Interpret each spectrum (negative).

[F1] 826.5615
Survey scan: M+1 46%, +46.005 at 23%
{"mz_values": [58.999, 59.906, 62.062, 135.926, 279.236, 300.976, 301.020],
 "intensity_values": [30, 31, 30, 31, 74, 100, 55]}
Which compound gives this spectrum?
Best ion formula, uncertain: C43H82NNaO10P-. Another ion of the same compound would help confirm this. It comes off at 8.3 min. Energy setting: 40.

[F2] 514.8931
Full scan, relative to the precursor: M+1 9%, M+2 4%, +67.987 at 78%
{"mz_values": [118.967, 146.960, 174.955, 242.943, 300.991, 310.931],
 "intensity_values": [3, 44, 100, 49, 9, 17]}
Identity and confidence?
Reads as inorganic or metal-containing ion. A better scan would help confirm this. It comes off at 8.3 min. Energy setting: 40.

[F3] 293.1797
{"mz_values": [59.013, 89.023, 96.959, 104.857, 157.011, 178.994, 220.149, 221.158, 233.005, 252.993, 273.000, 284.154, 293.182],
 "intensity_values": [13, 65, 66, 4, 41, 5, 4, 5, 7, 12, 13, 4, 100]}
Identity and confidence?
Tentative formulas, best first: C14H29O4S-, score 0.44. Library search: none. The spectrum may be mixed. It comes off at 8.3 min. Energy setting: 40.

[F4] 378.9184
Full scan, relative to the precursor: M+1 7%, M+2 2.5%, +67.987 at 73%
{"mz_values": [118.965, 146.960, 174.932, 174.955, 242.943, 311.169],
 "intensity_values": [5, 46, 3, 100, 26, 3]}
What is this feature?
Reads as inorganic or metal-containing ion. It comes off at 8.3 min. Energy setting: 40.

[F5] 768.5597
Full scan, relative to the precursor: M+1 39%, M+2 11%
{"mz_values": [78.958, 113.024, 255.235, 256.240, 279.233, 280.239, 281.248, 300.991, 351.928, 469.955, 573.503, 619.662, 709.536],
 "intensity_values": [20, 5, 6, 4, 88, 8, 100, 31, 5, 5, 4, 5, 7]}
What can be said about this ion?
Composition C43H79NO8P-; not identified further. It comes off at 8.3 min. Energy setting: 40.

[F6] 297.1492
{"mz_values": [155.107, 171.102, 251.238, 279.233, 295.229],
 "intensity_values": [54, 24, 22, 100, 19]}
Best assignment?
Formula: undetermined. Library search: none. The spectrum may be mixed. It comes off at 8.3 min. Energy setting: 40.

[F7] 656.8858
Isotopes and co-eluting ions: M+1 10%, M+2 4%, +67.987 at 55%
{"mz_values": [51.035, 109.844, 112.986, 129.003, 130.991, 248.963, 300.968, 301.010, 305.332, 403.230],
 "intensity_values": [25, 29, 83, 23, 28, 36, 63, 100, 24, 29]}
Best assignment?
Reads as inorganic or metal-containing ion. It comes off at 8.3 min. Energy setting: 40.

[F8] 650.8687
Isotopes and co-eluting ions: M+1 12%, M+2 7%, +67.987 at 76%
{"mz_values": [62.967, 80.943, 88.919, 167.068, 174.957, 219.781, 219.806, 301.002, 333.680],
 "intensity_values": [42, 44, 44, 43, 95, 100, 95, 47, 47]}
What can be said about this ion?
Reads as inorganic or metal-containing ion. It comes off at 8.3 min. Energy setting: 40.

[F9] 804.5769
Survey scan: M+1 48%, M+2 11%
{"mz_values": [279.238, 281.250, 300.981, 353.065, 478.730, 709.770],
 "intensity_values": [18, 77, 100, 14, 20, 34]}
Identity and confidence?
Composition C43H83NO10P-; not identified further. It comes off at 8.3 min. Energy setting: 40.

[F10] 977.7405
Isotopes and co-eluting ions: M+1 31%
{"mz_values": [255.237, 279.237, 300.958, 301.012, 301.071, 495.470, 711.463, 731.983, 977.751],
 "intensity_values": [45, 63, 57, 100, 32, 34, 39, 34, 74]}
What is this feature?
Best ion formula, uncertain: C57H103NO9P-. The selected precursor is its M+1 isotope peak. It comes off at 8.3 min. Energy setting: 40.

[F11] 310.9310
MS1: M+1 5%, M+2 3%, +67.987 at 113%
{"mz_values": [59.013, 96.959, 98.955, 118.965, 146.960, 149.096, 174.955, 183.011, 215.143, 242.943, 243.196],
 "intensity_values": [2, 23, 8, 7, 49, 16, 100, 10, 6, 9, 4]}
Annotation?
Reads as inorganic or metal-containing ion. It comes off at 8.3 min. Energy setting: 40.

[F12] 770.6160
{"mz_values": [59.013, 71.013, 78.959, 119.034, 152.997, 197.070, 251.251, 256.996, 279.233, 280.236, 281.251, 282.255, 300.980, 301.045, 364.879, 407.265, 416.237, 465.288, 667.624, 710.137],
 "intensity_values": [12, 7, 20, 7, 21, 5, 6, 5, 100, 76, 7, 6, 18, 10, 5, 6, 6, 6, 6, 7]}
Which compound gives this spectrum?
Best ion formula, uncertain: C44H84NO9-. A better scan would help confirm this. Much of the strong signal is not assigned to this ion. The spectrum may be mixed. It comes off at 8.3 min. Energy setting: 40.

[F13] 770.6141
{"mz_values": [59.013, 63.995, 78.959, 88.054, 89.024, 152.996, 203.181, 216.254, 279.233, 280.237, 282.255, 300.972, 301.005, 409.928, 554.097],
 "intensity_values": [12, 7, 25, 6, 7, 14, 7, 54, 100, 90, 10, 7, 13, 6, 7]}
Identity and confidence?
Best ion formula, uncertain: C44H84NO9-. A better scan would help confirm this. Much of the strong signal is not assigned to this ion. The spectrum may be mixed. It comes off at 8.3 min. Energy setting: 40.

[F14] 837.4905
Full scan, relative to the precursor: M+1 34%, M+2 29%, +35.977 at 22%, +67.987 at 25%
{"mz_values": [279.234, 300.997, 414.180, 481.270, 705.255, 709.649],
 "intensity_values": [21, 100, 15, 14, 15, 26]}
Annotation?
Best ion formula, uncertain: C43H75NaO12P-. It comes off at 8.3 min. Energy setting: 40.
Annotated peaks: 481.270 C26H42O6P-

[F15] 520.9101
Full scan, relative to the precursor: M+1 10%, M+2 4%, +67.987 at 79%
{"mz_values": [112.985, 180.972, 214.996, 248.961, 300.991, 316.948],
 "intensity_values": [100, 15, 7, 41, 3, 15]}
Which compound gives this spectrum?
Reads as inorganic or metal-containing ion. It comes off at 8.4 min. Energy setting: 40.

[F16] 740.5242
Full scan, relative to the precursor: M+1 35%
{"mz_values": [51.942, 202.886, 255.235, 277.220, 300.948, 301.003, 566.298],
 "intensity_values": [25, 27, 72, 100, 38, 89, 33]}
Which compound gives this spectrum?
Best ion formula, uncertain: C41H75NO8P-. It comes off at 8.4 min. Energy setting: 40.

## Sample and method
Organism or sample type: Triticum aestivum
Instrument: Thermo Q Exactive HF-X Orbitrap
Preparation in this study: Grains (100 mg) ground in liquid nitrogen, extracted with 80% methanol, diluted to 53% methanol. Hypersil Gold C18 column, 12-min gradient, Q Exactive HF-X, positive and negative polarity.
Sample metadata: strain: Zhoumai 22; method: negative polarity, C18; material: grain; extract: 80% methanol; chromatography: Reversed phase; Thermo Hypersil GOLD C18 (100 x 2.1mm, 1.9um)
Project: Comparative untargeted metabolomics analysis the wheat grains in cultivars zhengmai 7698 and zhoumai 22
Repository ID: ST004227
